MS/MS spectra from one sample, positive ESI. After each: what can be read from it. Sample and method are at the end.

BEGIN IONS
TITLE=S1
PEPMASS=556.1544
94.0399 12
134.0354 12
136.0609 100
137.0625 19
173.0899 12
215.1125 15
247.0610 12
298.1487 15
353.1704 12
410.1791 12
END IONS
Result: Ion formula probably C20H27N7O10P+. This scan alone may not settle the call. Estimated probability 0.63. tR 2.7 min.
Annotated peaks: 94.0399 C4H4N3+; 410.1791 C16H24N7O6+
Ranked candidates for C20H26N7O10P [M+H]+: Cc1cn(C2CC(OP(=O)(O)OCC3OC(n4cnc5c(N)ncnc54)CC3O)C(CO)O2)c(=O)[nH]c1=O (0.21); Cc1cn(C2CC(O)C(COP(=O)(O)OC3CC(n4cnc5c(N)ncnc54)OC3CO)O2)c(=O)[nH]c1=O (0.03); Cc1cn(C2CC(O)C(COP(=O)(O)OC3CC(n4cnc5cnc(N)nc54)OC3CO)O2)c(=O)[nH]c1=O (0.03); none of these (0.73)

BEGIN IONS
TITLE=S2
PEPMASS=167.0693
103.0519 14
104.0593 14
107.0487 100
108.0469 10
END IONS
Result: C9H11O3+; most likely C9H10O3 as [M+H]+. No structure assigned. Estimated probability 0.83. tR 3.4 min.
Annotated peaks: 107.0487 C7H7O+ loss of C2H4O2
Ranked candidates for C9H10O3 [M+H]+: 3-(4-hydroxyphenyl)propionic acid, O=C(O)CCc1ccc(O)cc1 (0.20); none of these (0.80)

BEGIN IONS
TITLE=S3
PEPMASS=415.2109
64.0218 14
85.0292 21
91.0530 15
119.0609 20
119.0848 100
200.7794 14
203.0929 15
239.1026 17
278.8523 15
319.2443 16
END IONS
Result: Ion formula probably C24H31O6+. This scan alone may not settle the call. Some main peaks are unassigned, so the spectrum may be mixed. tR 4.7 min.

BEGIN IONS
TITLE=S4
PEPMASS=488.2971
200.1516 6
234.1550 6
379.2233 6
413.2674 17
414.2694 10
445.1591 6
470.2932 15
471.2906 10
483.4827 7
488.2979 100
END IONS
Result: Composition C26H43NNaO6+; not identified further. This scan alone may not settle the call. tR 5.1 min.

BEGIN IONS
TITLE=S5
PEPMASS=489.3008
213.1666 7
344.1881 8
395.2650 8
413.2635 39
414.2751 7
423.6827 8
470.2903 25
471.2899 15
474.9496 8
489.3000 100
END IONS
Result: Ion formula probably C27H46NaO4S+. tR 5.1 min.

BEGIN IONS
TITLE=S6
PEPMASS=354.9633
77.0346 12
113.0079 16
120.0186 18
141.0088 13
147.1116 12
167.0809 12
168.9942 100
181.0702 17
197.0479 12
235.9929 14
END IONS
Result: By mass alone: 147.1116 C6H15N2O2+. No formula scored well. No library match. tR 5.2 min.

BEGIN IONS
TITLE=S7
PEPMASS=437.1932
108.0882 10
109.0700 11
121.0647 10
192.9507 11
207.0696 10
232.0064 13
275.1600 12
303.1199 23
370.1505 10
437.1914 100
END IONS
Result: Ion formula probably C24H30NaO6+. This scan alone may not settle the call. tR 5.4 min.

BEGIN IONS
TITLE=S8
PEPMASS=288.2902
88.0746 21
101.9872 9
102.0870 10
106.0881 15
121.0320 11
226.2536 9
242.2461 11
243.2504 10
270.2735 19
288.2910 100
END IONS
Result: Ion formula probably C17H38NO2+. tR 5.7 min.

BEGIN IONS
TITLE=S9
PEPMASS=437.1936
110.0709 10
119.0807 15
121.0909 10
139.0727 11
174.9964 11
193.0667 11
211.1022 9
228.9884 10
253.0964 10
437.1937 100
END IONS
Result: Ion formula probably C24H30NaO6+. This scan alone may not settle the call. tR 6.0 min.

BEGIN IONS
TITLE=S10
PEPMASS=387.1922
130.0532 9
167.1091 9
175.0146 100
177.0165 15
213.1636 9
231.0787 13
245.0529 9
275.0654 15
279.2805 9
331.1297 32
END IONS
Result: Ion formula probably C21H27N2O5+. Estimated probability 0.58. tR 6.1 min.
Annotated peaks: 213.1636 C16H21+; 275.0654 C13H11N2O5+; 331.1297 C17H19N2O5+ loss of C4H8
Ranked candidates for C21H26N2O5 [M+H]+: COc1cc(C(=O)N(CCCC(=O)O)C(=O)C(C)C(C)C)c2ccccc2n1 (0.21); none of these (0.79)

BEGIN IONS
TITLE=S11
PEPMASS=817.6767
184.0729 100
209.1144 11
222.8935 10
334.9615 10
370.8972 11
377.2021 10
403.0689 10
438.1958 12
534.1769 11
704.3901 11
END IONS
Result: Tentatively the lipid PC O-38:2 (C46H90NO7P, [M+NH4]+). tR 6.4 min.

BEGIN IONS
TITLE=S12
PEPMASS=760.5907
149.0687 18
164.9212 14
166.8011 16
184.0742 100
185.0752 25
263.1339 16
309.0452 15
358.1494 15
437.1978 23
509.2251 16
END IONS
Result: Composition C42H83NO8P+; not identified further. This scan alone may not settle the call. tR 6.4 min.

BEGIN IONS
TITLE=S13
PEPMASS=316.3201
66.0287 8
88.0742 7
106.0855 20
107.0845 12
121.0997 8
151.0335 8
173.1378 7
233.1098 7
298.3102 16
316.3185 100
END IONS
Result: Ion formula probably C19H42NO2+. tR 6.4 min.

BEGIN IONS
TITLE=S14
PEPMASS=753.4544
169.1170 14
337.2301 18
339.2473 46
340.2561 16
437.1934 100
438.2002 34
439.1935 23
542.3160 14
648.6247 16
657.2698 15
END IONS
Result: Ion formula probably C42H66NaO10+. tR 6.5 min.

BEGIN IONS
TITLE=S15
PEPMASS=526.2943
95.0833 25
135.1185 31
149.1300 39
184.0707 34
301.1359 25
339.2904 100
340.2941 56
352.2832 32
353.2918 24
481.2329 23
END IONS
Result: No formula scored well. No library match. tR 6.6 min.

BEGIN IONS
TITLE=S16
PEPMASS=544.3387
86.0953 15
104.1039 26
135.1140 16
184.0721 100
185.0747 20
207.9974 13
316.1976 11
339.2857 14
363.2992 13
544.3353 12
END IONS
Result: C28H51NO7P+; most likely C28H50NO7P as [M+H]+. No structure assigned. tR 6.6 min.

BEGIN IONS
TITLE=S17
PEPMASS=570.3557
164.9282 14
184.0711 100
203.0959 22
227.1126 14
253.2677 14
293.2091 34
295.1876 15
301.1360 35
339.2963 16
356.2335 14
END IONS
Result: Ion formula probably C30H53NO7P+. This scan alone may not settle the call. tR 6.9 min.

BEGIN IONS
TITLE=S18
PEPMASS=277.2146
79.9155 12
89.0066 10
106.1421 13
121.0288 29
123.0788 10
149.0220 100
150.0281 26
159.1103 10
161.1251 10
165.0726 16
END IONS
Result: Ion formula probably C18H29O2+. This scan alone may not settle the call. Some main peaks are unassigned, so the spectrum may be mixed. tR 7.1 min.

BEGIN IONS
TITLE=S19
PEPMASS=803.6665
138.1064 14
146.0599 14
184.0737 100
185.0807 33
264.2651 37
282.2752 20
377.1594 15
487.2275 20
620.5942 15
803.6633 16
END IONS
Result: Ion formula probably C45H92N2O7P+. This scan alone may not settle the call. tR 7.1 min.

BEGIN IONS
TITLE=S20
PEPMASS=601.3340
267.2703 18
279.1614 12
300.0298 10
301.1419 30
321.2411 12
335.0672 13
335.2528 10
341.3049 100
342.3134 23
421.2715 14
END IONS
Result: Tentatively the lipid LPI 18:0 (C27H53O12P, [M+H]+). Estimated probability 0.65. tR 7.3 min.
Annotated peaks: 321.2411 C20H33O3+; 341.3049 C21H41O3+; 421.2715 C21H42O6P+

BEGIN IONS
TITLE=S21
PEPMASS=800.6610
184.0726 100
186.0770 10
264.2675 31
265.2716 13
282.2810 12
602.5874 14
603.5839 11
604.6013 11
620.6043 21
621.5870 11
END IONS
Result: No formula scored well. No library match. tR 7.6 min.

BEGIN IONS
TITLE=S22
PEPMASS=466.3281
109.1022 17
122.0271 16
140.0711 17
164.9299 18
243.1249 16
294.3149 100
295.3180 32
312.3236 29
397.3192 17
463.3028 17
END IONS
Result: Ion formula probably C23H49NO6P+. tR 7.6 min.

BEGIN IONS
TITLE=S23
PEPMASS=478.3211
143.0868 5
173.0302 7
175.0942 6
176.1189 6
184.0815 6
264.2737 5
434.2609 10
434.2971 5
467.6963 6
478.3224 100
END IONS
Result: Ion formula probably C33H40N3+. This scan alone may not settle the call. tR 7.6 min.

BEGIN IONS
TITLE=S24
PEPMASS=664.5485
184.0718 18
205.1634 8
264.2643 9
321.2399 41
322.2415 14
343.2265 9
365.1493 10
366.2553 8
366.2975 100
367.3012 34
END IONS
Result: Ion formula probably C40H74NO6+. This scan alone may not settle the call. Estimated probability 0.79. tR 7.8 min.
Annotated peaks: 184.0718 C9H12O4+•; 321.2399 C20H33O3+; 343.2265 C22H31O3+; 366.2975 C22H40NO3+

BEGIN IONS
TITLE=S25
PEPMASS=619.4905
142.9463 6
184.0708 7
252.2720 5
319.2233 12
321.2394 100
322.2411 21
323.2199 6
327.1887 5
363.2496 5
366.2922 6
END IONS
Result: Ion formula probably C38H67O6+. This scan alone may not settle the call. tR 7.8 min.

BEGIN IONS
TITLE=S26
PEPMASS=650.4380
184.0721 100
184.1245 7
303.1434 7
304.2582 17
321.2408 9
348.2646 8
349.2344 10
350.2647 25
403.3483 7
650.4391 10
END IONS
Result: Probably PC 25:1;O, C33H64NO9P, as [M+H]+. Estimated probability 0.75. tR 7.9 min.
Annotated peaks: 184.0721 C5H15NO4P+; 321.2408 C20H33O3+; 348.2646 C18H39NO3P+; 650.4391 C33H65NO9P+ (precursor)

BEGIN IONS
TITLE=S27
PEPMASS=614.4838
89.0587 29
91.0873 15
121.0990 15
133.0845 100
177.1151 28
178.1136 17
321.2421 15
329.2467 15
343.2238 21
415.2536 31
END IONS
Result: Ion formula probably C31H68NO10+. tR 7.9 min.

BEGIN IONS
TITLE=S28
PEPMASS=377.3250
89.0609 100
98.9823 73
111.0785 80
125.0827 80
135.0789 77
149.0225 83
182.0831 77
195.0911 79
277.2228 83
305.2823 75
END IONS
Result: Ion formula probably C21H45O5+. The call may need more than this one scan. Some main peaks are unassigned, so the spectrum may be mixed. tR 8.1 min.

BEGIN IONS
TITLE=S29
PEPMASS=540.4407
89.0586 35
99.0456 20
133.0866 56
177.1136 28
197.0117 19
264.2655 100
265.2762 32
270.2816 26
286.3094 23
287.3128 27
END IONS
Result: By mass alone: 133.0866 C6H13O3+, 89.0586 C4H9O2+. Often a marker: 133.0866 (polyethylene glycol unit), 89.0586 (polyethylene glycol unit); isomers are possible. No formula scored well. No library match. tR 8.4 min.

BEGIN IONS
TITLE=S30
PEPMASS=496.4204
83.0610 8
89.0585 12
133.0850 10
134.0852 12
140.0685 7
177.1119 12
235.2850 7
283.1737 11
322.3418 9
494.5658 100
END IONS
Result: Ion formula probably C26H58NO7+. tR 8.5 min.

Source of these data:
Study organism: Pseudomonas aeruginosa group
Mass spectrometer: maXis
Material: sputum culture in artificial CF medium
Setting: pH 8
Study: WinCF pH Experiments
Repository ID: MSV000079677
